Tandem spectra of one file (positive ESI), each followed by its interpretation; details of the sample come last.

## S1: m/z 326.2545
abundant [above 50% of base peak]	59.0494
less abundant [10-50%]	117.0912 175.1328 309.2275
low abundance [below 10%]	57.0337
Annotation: Likely PPG (5), CC(O)COC(C)COC(C)COC(C)COC(C)CO (C15H32O6, [M+NH4]+). Retention time: 4.3 min.
Fragment ions: 57.0337 C3H5O+ | 59.0494 C3H7O+ | 117.0912 C6H13O2+ | 175.1328 C9H19O3+ | 309.2275 C15H33O6+ loss of NH3
Structure candidates for C15H32O6 [M+NH4]+, most likely first: PPG (5), CC(O)COC(C)COC(C)COC(C)COC(C)CO 0.71 | OCCCOCCCOCCCOCCCOCCCO 0.09 | CC(O)COCC(C)OC(C)COCC(C)OC(C)CO 0.03 | none of these 0.17

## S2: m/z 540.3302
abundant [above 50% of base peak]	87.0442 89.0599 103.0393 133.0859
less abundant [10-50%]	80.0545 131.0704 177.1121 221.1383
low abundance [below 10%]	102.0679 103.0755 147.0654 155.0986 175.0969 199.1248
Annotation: Ranked ion formulas (unconfirmed): C25H51NO9P+, score 0.76. If right, neutral C25H50NO9P, [M+H]+. Assuming C25H51NO9P+: peaks explained: 221.1383 C10H21O5+, 177.1121 C8H17O4+, 175.0969 C8H15O4+, 147.0654 C6H11O4+, 133.0859 C6H13O3+, 131.0704 C6H11O3+, 103.0755 C5H11O2+, 103.0393 C4H7O3+, 89.0599 C4H9O2+, 87.0442 C4H7O2+. Retention time: 4.2 min.

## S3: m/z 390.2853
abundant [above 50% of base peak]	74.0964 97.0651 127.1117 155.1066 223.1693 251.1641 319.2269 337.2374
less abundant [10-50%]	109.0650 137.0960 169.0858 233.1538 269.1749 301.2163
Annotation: Best ion formula, uncertain: C20H40NO6+. The call may need more than this one scan. Retention time: 4.1 min.
Fragment ions: 97.0651 C6H9O+ | 109.0650 C7H9O+ | 127.1117 C8H15O+ | 137.0960 C9H13O+ | 155.1066 C9H15O2+ | 169.0858 C9H13O3+ | 301.2163 C20H29O2+ loss of H11NO4 | 319.2269 C20H31O3+ loss of H9NO3 | 337.2374 C20H33O4+ loss of 2 H2O + NH3

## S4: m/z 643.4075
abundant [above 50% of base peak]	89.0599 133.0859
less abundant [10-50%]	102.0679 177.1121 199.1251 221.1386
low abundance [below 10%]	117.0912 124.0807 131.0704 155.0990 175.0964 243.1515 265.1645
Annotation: Low-mass fragments fit 131.0704 C6H11O3+, 117.0912 C6H13O2+, 89.0599 C4H9O2+. Retention time: 4.3 min.

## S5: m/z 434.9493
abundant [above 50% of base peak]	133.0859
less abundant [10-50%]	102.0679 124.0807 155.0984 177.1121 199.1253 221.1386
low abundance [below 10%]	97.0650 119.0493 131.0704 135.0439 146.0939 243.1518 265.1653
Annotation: Low-mass fragments fit 131.0704 C6H11O3+, 97.0650 C6H9O+. Retention time: 4.3 min.

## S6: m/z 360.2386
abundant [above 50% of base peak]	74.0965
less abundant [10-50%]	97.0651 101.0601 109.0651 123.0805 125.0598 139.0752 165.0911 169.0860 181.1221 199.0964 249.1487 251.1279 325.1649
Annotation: Best ion formula, uncertain: C18H34NO6+. Retention time: 4.2 min.
Fragment ions: 97.0651 C6H9O+ | 101.0601 C5H9O2+ | 109.0651 C7H9O+ | 123.0805 C8H11O+ | 125.0598 C7H9O2+ | 139.0752 C8H11O2+ | 165.0911 C10H13O2+ | 169.0860 C9H13O3+ | 181.1221 C11H17O2+ | 199.0964 C10H15O4+ | 249.1487 C15H21O3+

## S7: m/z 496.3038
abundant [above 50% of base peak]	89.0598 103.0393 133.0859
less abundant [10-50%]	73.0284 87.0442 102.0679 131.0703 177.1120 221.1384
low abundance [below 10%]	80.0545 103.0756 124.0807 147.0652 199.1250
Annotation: Ranked ion formulas (unconfirmed): C23H47NO8P+, score 0.73. If right, neutral C23H46NO8P, [M+H]+. Assuming C23H47NO8P+: fragment formulas: 221.1384 C10H21O5+, 177.1120 C8H17O4+, 147.0652 C6H11O4+, 133.0859 C6H13O3+, 131.0703 C6H11O3+, 103.0756 C5H11O2+, 103.0393 C4H7O3+, 89.0598 C4H9O2+, 87.0442 C4H7O2+, 73.0284 C3H5O2+. Retention time: 4.1 min.

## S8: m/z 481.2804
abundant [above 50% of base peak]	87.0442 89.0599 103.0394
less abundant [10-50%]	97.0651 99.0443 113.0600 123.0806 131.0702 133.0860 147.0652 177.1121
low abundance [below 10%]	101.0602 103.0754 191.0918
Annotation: Ranked ion formulas (unconfirmed): C26H41O8+, score 0.83. Assuming C26H41O8+: fragments: 191.0918 C8H15O5+, 177.1121 C8H17O4+, 147.0652 C6H11O4+, 133.0860 C6H13O3+, 131.0702 C6H11O3+, 123.0806 C8H11O+, 113.0600 C6H9O2+, 103.0754 C5H11O2+, 103.0394 C4H7O3+, 101.0602 C5H9O2+, 99.0443 C5H7O2+, 97.0651 C6H9O+, 89.0599 C4H9O2+, 87.0442 C4H7O2+. Retention time: 4.1 min.

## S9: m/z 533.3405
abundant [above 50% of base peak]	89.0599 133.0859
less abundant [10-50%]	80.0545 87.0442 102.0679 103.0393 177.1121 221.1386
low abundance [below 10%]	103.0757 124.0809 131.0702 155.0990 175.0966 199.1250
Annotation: Low-mass fragments fit 103.0393 C4H7O3+, 89.0599 C4H9O2+, 87.0442 C4H7O2+. Retention time: 4.1 min.

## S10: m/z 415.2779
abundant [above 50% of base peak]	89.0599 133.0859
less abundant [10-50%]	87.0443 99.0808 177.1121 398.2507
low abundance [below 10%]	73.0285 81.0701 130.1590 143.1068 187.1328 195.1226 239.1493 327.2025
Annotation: Precursor loses NH3 to 398.2507. Low-mass fragments fit 143.1068 C8H15O2+, 99.0808 C6H11O+, 89.0599 C4H9O2+, 87.0443 C4H7O2+, 81.0701 C6H9+. Retention time: 4.3 min.

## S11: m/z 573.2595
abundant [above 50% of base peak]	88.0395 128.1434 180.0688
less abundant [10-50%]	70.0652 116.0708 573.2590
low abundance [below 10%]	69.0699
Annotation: Best ion formula, uncertain: C25H41N4O9S+. Retention time: 4.3 min.
Fragment ions: 70.0652 C4H8N+ | 88.0395 C3H6NO2+ | 116.0708 C5H10NO2+ | 128.1434 C8H18N+ | 180.0688 C6H14NO3S+ | 573.2590 C25H41N4O9S+ precursor

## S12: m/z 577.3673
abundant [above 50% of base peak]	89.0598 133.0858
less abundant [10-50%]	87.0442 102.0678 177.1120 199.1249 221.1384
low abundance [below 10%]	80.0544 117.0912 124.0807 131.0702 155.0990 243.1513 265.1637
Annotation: Low-mass fragments fit 89.0598 C4H9O2+, 87.0442 C4H7O2+. Retention time: 4.2 min.

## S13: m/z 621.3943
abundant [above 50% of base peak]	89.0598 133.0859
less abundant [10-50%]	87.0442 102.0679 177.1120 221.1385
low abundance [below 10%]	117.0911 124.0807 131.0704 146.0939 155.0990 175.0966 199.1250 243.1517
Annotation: Low-mass fragments fit 131.0704 C6H11O3+, 89.0598 C4H9O2+, 87.0442 C4H7O2+. Retention time: 4.3 min.

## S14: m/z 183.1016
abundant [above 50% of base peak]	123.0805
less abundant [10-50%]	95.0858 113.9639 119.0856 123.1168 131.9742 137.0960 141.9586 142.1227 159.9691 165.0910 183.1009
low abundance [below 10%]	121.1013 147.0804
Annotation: Best ion formula, uncertain: C10H15O3+. May be an in-source fragment. Retention time: 4.3 min.
Fragment ions: 95.0858 C7H11+ loss of C3H4O3 | 119.0856 C9H11+ loss of CH2O2 + H2O | 121.1013 C9H13+ loss of CH2O3 | 123.0805 C8H11O+ loss of C2H4O2 | 137.0960 C9H13O+ loss of CH2O2 | 147.0804 C10H11O+ loss of 2 H2O | 165.0910 C10H13O2+ loss of H2O | 183.1009 C10H15O3+ precursor

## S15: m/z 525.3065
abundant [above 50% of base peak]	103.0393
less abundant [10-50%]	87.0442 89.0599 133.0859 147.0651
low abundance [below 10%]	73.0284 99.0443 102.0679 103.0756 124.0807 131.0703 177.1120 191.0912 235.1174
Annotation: Ranked ion formulas (unconfirmed): C28H45O9+, score 0.80. Assuming C28H45O9+: fragment formulas: 235.1174 C10H19O6+, 191.0912 C8H15O5+, 177.1120 C8H17O4+, 147.0651 C6H11O4+, 133.0859 C6H13O3+, 131.0703 C6H11O3+, 103.0756 C5H11O2+, 103.0393 C4H7O3+, 99.0443 C5H7O2+, 89.0599 C4H9O2+, 87.0442 C4H7O2+, 73.0284 C3H5O2+. Retention time: 4.2 min.

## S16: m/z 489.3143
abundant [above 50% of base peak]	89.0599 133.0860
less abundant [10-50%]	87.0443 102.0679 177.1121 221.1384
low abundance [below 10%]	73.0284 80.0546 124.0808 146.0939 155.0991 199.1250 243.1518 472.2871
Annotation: Low-mass fragments fit 89.0599 C4H9O2+, 87.0443 C4H7O2+, 73.0284 C3H5O2+. Retention time: 4.0 min.

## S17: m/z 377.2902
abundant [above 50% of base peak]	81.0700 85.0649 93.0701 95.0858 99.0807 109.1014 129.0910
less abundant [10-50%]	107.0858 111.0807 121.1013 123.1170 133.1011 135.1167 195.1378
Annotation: Likely formula C20H40O6 ([M+H]+, ion C20H41O6+). Retention time: 4.3 min.
Fragment ions: 81.0700 C6H9+ | 85.0649 C5H9O+ | 93.0701 C7H9+ | 95.0858 C7H11+ | 99.0807 C6H11O+ | 107.0858 C8H11+ | 109.1014 C8H13+ | 111.0807 C7H11O+ | 121.1013 C9H13+ | 123.1170 C9H15+ | 129.0910 C7H13O2+ | 133.1011 C10H13+ | 135.1167 C10H15+ | 195.1378 C12H19O2+

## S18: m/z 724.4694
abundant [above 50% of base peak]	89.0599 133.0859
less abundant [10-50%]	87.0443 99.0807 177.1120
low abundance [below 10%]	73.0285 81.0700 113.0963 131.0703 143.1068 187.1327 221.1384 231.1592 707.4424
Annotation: Best ion formula, uncertain: C32H70NO16+. Retention time: 4.2 min.
Fragment ions: 73.0285 C3H5O2+ | 81.0700 C6H9+ | 87.0443 C4H7O2+ | 89.0599 C4H9O2+ | 99.0807 C6H11O+ | 131.0703 C6H11O3+ | 133.0859 C6H13O3+ | 143.1068 C8H15O2+ | 177.1120 C8H17O4+ | 187.1327 C10H19O3+ | 231.1592 C12H23O4+ | 707.4424 C32H67O16+ loss of NH3
Structure candidates for C32H66O16 [M+NH4]+, most likely first: OCCOCCOCCOCCOCCOCCOCCOCCCCOCCOCCOCCOCCOCCOCCOCCO (in silico) 0.11 | CCOCCOCCOCCOCCOCCOCCOCCOCCOCCOCCOCCOCCOCCOCCOCCO 0.04 | none of these 0.85

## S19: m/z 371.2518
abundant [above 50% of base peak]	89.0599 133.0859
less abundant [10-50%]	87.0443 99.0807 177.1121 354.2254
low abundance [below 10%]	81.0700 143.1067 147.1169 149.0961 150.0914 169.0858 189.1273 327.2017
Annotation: Precursor loses NH3 to 354.2254. Low-mass fragments fit 150.0914 C9H12NO+, 147.1169 C11H15+, 99.0807 C6H11O+, 89.0599 C4H9O2+, 87.0443 C4H7O2+, 81.0700 C6H9+. Retention time: 4.2 min.

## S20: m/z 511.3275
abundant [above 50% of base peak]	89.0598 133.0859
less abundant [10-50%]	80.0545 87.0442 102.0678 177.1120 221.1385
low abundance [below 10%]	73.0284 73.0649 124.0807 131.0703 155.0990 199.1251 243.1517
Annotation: Low-mass fragments fit 89.0598 C4H9O2+, 87.0442 C4H7O2+, 73.0284 C3H5O2+. Retention time: 4.1 min.

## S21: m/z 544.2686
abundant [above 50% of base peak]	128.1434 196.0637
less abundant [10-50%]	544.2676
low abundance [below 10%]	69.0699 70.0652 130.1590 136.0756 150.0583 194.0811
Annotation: Best ion formula, uncertain: C25H42N3O8S+. Retention time: 4.1 min.
Fragment ions: 70.0652 C4H8N+ | 128.1434 C8H18N+ | 130.1590 C8H20N+ | 136.0756 C8H10NO+ | 150.0583 C5H12NO2S+ | 194.0811 C10H12NO3+ | 196.0637 C6H14NO4S+ | 544.2676 C25H42N3O8S+ precursor

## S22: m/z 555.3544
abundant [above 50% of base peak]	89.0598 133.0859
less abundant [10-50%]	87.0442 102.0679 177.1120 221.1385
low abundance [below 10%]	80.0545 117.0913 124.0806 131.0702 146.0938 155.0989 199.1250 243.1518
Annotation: Low-mass fragments fit 89.0598 C4H9O2+, 87.0442 C4H7O2+. Retention time: 4.2 min.

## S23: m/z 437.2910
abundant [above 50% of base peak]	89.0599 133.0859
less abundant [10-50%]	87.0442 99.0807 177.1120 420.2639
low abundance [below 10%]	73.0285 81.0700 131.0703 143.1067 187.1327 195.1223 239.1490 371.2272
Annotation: Ranked ion formulas (unconfirmed): C25H41O6+, score 0.86. Assuming C25H41O6+: main product ions: 195.1223 C8H19O5+, 187.1327 C10H19O3+, 143.1067 C8H15O2+, 99.0807 C6H11O+, 87.0442 C4H7O2+, 81.0700 C6H9+, 73.0285 C3H5O2+. Retention time: 4.4 min.

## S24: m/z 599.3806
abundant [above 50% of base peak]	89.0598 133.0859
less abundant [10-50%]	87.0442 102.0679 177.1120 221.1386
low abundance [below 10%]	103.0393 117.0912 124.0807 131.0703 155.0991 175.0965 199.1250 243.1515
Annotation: Low-mass fragments fit 131.0703 C6H11O3+, 103.0393 C4H7O3+, 89.0598 C4H9O2+, 87.0442 C4H7O2+. Retention time: 4.2 min.

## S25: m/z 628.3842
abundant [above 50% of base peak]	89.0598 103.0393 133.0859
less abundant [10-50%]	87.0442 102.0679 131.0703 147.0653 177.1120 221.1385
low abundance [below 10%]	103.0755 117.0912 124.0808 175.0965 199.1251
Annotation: Low-mass fragments fit 117.0912 C6H13O2+, 103.0755 C5H11O2+, 103.0393 C4H7O3+, 89.0598 C4H9O2+, 87.0442 C4H7O2+. Ranked ion formulas (unconfirmed): C36H54NO8+, score 0.37; C29H59NO11P+, score 0.12. Retention time: 4.3 min.

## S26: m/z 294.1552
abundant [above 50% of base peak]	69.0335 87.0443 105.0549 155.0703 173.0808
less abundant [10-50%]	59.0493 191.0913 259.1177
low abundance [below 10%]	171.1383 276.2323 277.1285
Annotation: Tentatively 3R-[3R-(3R-Hydroxybutyryloxy)-butyryloxy)buteric acid, CC(O)CC(=O)OC(C)CC(=O)OC(C)CC(=O)O (C12H20O7, [M+NH4]+). Retention time: 4.0 min.
Fragment ions: 59.0493 C3H7O+ | 69.0335 C4H5O+ | 87.0443 C4H7O2+ | 105.0549 C4H9O3+ | 155.0703 C8H11O3+ | 173.0808 C8H13O4+ | 191.0913 C8H15O5+ | 259.1177 C12H19O6+ loss of H2O + NH3 | 277.1285 C12H21O7+ loss of NH3
Structure candidates for C12H20O7 [M+NH4]+, most likely first: 3R-[3R-(3R-Hydroxybutyryloxy)-butyryloxy)buteric acid, CC(O)CC(=O)OC(C)CC(=O)OC(C)CC(=O)O 0.70 | 2-[3-(4-hydroxybutanoyloxy)butanoyloxy]butanoic acid, CCC(OC(=O)CC(C)OC(=O)CCCO)C(=O)O 0.04 | none of these 0.26

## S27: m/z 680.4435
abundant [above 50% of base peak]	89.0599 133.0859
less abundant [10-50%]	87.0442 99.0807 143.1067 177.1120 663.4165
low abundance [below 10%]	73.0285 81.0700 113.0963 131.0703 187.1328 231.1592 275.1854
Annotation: [M+NH4]+ of C30H62O15; a weak lead is OCCOCCOCCOCCOCCOCCOCCCCOCCOCCOCCOCCOCCOCCOCCO or something close to it. Retention time: 4.2 min.
Fragment ions: 73.0285 C3H5O2+ | 81.0700 C6H9+ | 87.0442 C4H7O2+ | 89.0599 C4H9O2+ | 99.0807 C6H11O+ | 133.0859 C6H13O3+ | 143.1067 C8H15O2+ | 177.1120 C8H17O4+ | 187.1328 C10H19O3+ | 231.1592 C12H23O4+ | 663.4165 C30H63O15+ loss of NH3
Structure candidates for C30H62O15 [M+NH4]+, most likely first: CCOCCOCCOCCOCCOCCOCCOCCOCCOCCOCCOCCOCCOCCOCCO 0.30 | OCCOCCOCCOCCOCCOCCOCCCCOCCOCCOCCOCCOCCOCCOCCO 0.17 | none of these 0.53

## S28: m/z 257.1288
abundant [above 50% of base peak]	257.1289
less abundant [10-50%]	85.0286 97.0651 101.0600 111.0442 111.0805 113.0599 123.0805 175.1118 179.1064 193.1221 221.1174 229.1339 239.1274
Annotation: Precursor loses CO to 229.1339. Low-mass fragments fit 123.0805 C8H11O+, 113.0599 C6H9O2+, 111.0805 C7H11O+, 111.0442 C6H7O2+, 101.0600 C5H9O2+, 97.0651 C6H9O+, 85.0286 C4H5O2+. Ranked ion formulas (unconfirmed): C15H17N2O2+, score 0.48. Retention time: 4.1 min.

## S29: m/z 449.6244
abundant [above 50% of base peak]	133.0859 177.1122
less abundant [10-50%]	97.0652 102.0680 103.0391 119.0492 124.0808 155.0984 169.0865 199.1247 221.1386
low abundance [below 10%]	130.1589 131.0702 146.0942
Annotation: Low-mass fragments fit 130.1589 C8H20N+, 103.0391 C4H7O3+, 97.0652 C6H9O+. Retention time: 4.3 min.

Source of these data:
Study organism: Cyanobacteria
Acquired on: Q Exactive
Preparation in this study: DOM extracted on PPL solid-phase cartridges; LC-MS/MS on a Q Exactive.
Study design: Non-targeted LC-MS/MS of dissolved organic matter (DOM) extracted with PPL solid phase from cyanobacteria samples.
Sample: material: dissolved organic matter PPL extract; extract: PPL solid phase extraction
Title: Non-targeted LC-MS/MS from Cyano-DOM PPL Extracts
Tags: DOM, Cyanobacteria, Non-Targted MS/MS, Environmental Metabolomics
